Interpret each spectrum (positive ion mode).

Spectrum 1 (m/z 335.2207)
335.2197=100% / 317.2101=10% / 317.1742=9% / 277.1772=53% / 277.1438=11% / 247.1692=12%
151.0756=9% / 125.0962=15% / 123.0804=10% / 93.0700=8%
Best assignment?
Losses from the precursor: H2O to 317.2101. By mass alone: 93.0700 C7H9+. Retention 209 s.

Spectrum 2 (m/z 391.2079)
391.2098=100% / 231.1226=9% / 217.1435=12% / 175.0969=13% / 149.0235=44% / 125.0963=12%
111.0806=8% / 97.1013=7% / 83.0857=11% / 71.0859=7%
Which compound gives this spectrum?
Tentative composition C20H32NaO6+. This scan alone may not settle the call. Estimated probability 0.65. Retention 209 s.
Peak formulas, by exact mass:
71.0859 C5H11+
83.0857 C6H11+
97.1013 C7H13+
111.0806 C7H11O+
149.0235 C8H5O3+
175.0969 C8H15O4+
217.1435 C11H21O4+ loss of C9H11NaO2
231.1226 C11H19O5+ loss of C9H13NaO
391.2098 precursor

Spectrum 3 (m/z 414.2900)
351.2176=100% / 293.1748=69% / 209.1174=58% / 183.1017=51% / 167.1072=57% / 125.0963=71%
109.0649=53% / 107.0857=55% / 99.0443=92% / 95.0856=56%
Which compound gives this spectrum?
By mass alone: 107.0857 C8H11+, 95.0856 C7H11+. Retention 210 s.

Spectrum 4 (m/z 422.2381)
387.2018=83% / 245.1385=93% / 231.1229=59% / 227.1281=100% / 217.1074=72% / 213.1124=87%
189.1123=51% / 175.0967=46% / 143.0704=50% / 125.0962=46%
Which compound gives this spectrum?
Tentative composition C19H36NO9+. Retention 210 s.
Peak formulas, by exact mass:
143.0704 C7H11O3+
175.0967 C8H15O4+
189.1123 C9H17O4+
213.1124 C11H17O4+
217.1074 C10H17O5+
227.1281 C12H19O4+ loss of C7H17NO5
231.1229 C11H19O5+ loss of C8H17NO4
245.1385 C12H21O5+ loss of C7H15NO4
387.2018 C19H31O8+ loss of H2O + NH3

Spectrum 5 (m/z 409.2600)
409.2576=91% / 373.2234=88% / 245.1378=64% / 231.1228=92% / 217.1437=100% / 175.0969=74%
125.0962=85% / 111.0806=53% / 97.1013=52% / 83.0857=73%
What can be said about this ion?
By mass alone: 97.1013 C7H13+, 83.0857 C6H11+. Retention 210 s.

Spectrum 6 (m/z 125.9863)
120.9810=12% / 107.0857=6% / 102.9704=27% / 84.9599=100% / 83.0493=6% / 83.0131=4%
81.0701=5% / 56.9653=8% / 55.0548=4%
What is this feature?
Reads as calcium adduct ion (CaC3H4NO2+). Estimated probability 0.65. Retention 211 s.

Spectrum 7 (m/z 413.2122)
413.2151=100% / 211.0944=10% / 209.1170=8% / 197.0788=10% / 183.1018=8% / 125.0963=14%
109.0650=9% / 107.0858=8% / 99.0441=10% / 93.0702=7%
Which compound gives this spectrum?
Tentative composition C19H34NaO8+. Another ion of the same compound would help confirm this. Estimated probability 0.64. Retention 211 s.
Peak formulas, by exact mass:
93.0702 C7H9+
99.0441 C5H7O2+
107.0858 C8H11+
109.0650 C7H9O+
183.1018 C10H15O3+
197.0788 C8H14NaO4+
209.1170 C12H17O3+
211.0944 C9H16NaO4+
413.2151 precursor

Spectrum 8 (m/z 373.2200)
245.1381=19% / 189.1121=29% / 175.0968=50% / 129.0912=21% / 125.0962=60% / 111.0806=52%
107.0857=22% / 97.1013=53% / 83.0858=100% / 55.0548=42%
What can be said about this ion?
Tentative composition C19H33O7+. Estimated probability 0.88. Retention 212 s.
Peak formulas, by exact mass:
55.0548 C4H7+
83.0858 C6H11+
97.1013 C7H13+
107.0857 C8H11+
111.0806 C7H11O+
129.0912 C7H13O2+
175.0968 C8H15O4+ loss of C11H18O3
189.1121 C9H17O4+ loss of C10H16O3
245.1381 C12H21O5+ loss of C7H12O2

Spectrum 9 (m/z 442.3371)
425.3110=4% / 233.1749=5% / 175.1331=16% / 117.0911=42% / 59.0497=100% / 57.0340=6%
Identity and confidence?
[M+NH4]+ of C21H44O8, probably PPG (7), CC(O)COC(C)COC(C)COC(C)COC(C)COC(C)COC(C)CO. Class: Organooxygen compounds. Estimated probability 0.71. Retention 212 s.
Peak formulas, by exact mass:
57.0340 C3H5O+
59.0497 C3H7O+
117.0911 C6H13O2+
175.1331 C9H19O3+
233.1749 C12H25O4+
425.3110 C21H45O8+ loss of NH3
Candidates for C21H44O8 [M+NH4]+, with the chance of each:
0.71 PPG (7), CC(O)COC(C)COC(C)COC(C)COC(C)COC(C)COC(C)CO
0.05 CC(O)COCC(C)OCC(C)OCC(C)OCC(C)OCC(C)OCC(C)O
0.24 none of these

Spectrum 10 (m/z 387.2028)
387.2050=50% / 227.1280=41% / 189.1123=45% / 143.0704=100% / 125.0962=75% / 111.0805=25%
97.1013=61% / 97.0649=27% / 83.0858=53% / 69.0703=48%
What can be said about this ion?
Likely formula C19H30O8 ([M+H]+, ion C19H31O8+). Estimated probability 0.78. Retention 212 s.
Peak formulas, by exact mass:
69.0703 C5H9+
83.0858 C6H11+
97.0649 C6H9O+
97.1013 C7H13+
111.0805 C7H11O+
143.0704 C7H11O3+
189.1123 C9H17O4+ loss of C10H14O4
227.1280 C12H19O4+ loss of C7H12O4
387.2050 precursor

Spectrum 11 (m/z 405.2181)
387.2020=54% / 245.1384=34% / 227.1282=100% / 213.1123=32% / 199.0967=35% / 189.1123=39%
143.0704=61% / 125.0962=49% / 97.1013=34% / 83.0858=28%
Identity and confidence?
By mass alone: 97.1013 C7H13+, 83.0858 C6H11+. Retention 212 s.

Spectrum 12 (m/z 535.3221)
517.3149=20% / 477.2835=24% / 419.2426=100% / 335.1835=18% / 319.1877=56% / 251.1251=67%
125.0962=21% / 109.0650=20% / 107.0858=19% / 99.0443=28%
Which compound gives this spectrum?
Tentative formulas, best first: C25H47N2O10+ (score 0.41, explains 100%). By mass alone: 107.0858 C8H11+. Retention 213 s.

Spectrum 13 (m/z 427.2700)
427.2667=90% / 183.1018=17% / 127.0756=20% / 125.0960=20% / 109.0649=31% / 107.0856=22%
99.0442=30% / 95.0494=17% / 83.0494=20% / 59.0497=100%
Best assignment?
Tentative formulas, best first: C23H39O7+ (score 0.55, explains 100%); C24H35N4O3+ (score 0.09, explains 100%). Assuming C23H39O7+: fragment formulas: 183.1018 C10H15O3+, 127.0756 C7H11O2+, 109.0649 C7H9O+, 107.0856 C8H11+, 99.0442 C5H7O2+, 95.0494 C6H7O+, 83.0494 C5H7O+, 59.0497 C3H7O+. Retention 213 s.

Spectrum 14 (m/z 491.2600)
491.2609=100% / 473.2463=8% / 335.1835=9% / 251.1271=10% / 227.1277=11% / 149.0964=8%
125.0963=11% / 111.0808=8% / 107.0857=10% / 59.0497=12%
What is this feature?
Likely formula C25H40O8 ([M+Na]+, ion C25H40NaO8+). Estimated probability 0.77. Retention 214 s.
Peak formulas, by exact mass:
59.0497 C3H7O+
107.0857 C8H11+
111.0808 C7H11O+
149.0964 C10H13O+
227.1277 C12H19O4+
335.1835 C17H28NaO5+ loss of C8H12O3
491.2609 precursor

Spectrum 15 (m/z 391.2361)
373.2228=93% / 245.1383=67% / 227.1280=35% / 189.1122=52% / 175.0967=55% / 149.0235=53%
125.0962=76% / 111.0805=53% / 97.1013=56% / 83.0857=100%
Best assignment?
Tentative composition C19H35O8+. Retention 214 s.
Peak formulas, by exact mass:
83.0857 C6H11+
97.1013 C7H13+
111.0805 C7H11O+
149.0235 C8H5O3+
175.0967 C8H15O4+
189.1122 C9H17O4+
227.1280 C12H19O4+ loss of C7H16O4
245.1383 C12H21O5+ loss of C7H14O3
373.2228 C19H33O7+ loss of H2O

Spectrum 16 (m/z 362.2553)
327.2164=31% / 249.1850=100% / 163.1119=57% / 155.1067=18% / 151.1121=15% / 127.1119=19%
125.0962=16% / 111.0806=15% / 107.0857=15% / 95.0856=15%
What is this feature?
Likely formula C18H32O6 ([M+NH4]+, ion C18H36NO6+). Estimated probability 0.80. Retention 215 s.
Peak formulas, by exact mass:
95.0856 C7H11+
107.0857 C8H11+
111.0806 C7H11O+
127.1119 C8H15O+
151.1121 C10H15O+
155.1067 C9H15O2+
163.1119 C11H15O+ loss of C7H21NO5
249.1850 C16H25O2+ loss of C2H11NO4
327.2164 C18H31O5+ loss of H2O + NH3

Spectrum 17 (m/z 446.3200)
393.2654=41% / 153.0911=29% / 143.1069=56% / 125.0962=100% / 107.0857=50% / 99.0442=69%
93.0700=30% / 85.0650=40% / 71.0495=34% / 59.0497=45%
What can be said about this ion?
By mass alone: 107.0857 C8H11+, 93.0700 C7H9+, 71.0495 C4H7O+, 59.0497 C3H7O+. Retention 215 s.

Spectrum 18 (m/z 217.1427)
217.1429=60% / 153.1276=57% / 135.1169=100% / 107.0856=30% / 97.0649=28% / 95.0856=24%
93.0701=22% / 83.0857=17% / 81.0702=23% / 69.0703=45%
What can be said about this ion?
[M+H]+ of C11H20O4, probably Undecanedioic acid, O=C(O)CCCCCCCCCC(=O)O. Estimated probability 0.87. Retention 215 s.
Peak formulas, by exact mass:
69.0703 C5H9+ loss of C6H12O4
81.0702 C6H9+ loss of C5H12O4
83.0857 C6H11+ loss of C5H10O4
93.0701 C7H9+ loss of C4H12O4
95.0856 C7H11+ loss of C4H10O4
97.0649 C6H9O+ loss of C5H12O3
107.0856 C8H11+ loss of C3H10O4
135.1169 C10H15+ loss of CH6O4
153.1276 C10H17O+ loss of CH2O2 + H2O
217.1429 precursor
Candidates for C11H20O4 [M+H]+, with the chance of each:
0.87 Undecanedioic acid, O=C(O)CCCCCCCCCC(=O)O
0.13 none of these

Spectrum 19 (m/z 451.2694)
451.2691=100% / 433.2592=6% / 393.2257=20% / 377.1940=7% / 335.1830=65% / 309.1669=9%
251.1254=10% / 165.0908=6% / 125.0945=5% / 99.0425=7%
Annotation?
Tentative composition C25H39O7+. This scan alone may not settle the call. Retention 216 s.

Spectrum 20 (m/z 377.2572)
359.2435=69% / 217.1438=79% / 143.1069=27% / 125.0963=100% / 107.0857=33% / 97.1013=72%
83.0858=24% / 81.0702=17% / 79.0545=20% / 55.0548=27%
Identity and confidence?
By mass alone: 107.0857 C8H11+, 97.1013 C7H13+, 83.0858 C6H11+, 81.0702 C6H9+, 79.0545 C6H7+, 55.0548 C4H7+. Retention 216 s.

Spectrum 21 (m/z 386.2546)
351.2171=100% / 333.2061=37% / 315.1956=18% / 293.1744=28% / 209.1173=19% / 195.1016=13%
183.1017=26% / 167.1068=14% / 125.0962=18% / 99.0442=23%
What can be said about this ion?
Tentative composition C20H36NO6+. Estimated probability 0.85. Retention 216 s.
Peak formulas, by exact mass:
99.0442 C5H7O2+
167.1068 C10H15O2+
183.1017 C10H15O3+
195.1016 C11H15O3+ loss of C9H21NO3
209.1173 C12H17O3+ loss of C8H19NO3
293.1744 C17H25O4+ loss of C3H11NO2
315.1956 C20H27O3+ loss of H9NO3
333.2061 C20H29O4+ loss of 2 H2O + NH3
351.2171 C20H31O5+ loss of H2O + NH3

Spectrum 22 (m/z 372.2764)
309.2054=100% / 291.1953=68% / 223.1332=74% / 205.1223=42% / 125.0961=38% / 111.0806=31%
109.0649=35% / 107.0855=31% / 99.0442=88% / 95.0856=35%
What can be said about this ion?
Tentative composition C20H38NO5+. This scan alone may not settle the call. Estimated probability 0.82. Retention 217 s.
Peak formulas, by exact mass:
95.0856 C7H11+
99.0442 C5H7O2+
107.0855 C8H11+
109.0649 C7H9O+
111.0806 C7H11O+
291.1953 C18H27O3+ loss of C2H11NO2
309.2054 C18H29O4+ loss of C2H9NO

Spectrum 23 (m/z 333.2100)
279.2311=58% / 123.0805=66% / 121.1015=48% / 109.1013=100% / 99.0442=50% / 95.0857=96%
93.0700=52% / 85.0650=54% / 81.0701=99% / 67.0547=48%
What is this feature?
Tentative formulas, best first: C17H33O4S+ (score 0.43, explains 86%). By mass alone: 109.1013 C8H13+, 95.0857 C7H11+, 93.0700 C7H9+, 81.0701 C6H9+, 67.0547 C5H7+. Retention 217 s.

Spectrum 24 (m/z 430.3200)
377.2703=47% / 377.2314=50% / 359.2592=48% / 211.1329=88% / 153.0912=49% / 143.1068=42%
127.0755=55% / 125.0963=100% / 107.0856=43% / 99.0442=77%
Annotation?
Likely formula C23H40O6 ([M+NH4]+, ion C23H44NO6+). Estimated probability 0.81. Retention 217 s.
Peak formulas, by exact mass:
99.0442 C5H7O2+
107.0856 C8H11+
127.0755 C7H11O2+
143.1068 C8H15O2+
153.0912 C9H13O2+
211.1329 C12H19O3+
359.2592 C23H35O3+ loss of H9NO3
377.2703 C23H37O4+ loss of 2 H2O + NH3

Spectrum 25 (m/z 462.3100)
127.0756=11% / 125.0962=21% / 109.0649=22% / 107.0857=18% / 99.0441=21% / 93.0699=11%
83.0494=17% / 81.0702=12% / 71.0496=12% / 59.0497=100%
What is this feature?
By mass alone: 107.0857 C8H11+, 93.0699 C7H9+, 81.0702 C6H9+, 71.0496 C4H7O+, 59.0497 C3H7O+. Retention 218 s.

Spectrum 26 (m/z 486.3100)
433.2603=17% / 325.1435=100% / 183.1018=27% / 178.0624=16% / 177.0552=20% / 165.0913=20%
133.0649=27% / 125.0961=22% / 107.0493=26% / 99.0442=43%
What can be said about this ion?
Unassigned. Retention 219 s.

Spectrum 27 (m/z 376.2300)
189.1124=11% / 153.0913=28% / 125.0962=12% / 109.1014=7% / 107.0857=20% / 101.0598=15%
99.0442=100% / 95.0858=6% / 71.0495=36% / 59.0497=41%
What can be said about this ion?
Tentative formulas, best first: C16H35NNaO7+ (score 0.74, explains 100%); C22H34NO2S+ (score 0.20, explains 92%). If right, neutral C16H35NO7, [M+Na]+. Assuming C16H35NNaO7+: peaks explained: 189.1124 C9H17O4+, 153.0913 C9H13O2+, 109.1014 C8H13+, 107.0857 C8H11+, 101.0598 C5H9O2+, 99.0442 C5H7O2+, 95.0858 C7H11+, 71.0495 C4H7O+, 59.0497 C3H7O+. Retention 221 s.

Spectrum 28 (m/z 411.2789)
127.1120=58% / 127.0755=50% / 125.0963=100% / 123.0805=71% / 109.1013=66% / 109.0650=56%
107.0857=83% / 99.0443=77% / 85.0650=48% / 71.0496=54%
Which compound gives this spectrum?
By mass alone: 109.1013 C8H13+, 107.0857 C8H11+, 71.0496 C4H7O+. Retention 222 s.

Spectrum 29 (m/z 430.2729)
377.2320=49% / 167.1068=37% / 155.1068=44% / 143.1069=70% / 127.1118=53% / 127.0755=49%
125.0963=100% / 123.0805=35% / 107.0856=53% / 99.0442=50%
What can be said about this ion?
By mass alone: 107.0856 C8H11+. Retention 222 s.

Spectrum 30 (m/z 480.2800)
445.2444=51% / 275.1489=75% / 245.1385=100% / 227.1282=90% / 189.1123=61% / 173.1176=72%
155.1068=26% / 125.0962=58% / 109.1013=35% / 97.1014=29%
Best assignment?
Tentative composition C22H42NO10+. Retention 222 s.
Peak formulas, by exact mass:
97.1014 C7H13+
109.1013 C8H13+
155.1068 C9H15O2+
173.1176 C9H17O3+
189.1123 C9H17O4+
227.1282 C12H19O4+
245.1385 C12H21O5+
275.1489 C13H23O6+
445.2444 C22H37O9+ loss of H2O + NH3

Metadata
Species: Homo sapiens
Acquired on: Q Exactive
This injection: clinical group: healthy; extract: ethanol-water (9:1); method: C18 positive ESI, Q Exactive; material: arm skin
Data set: Amerindians UrbanizationGradient
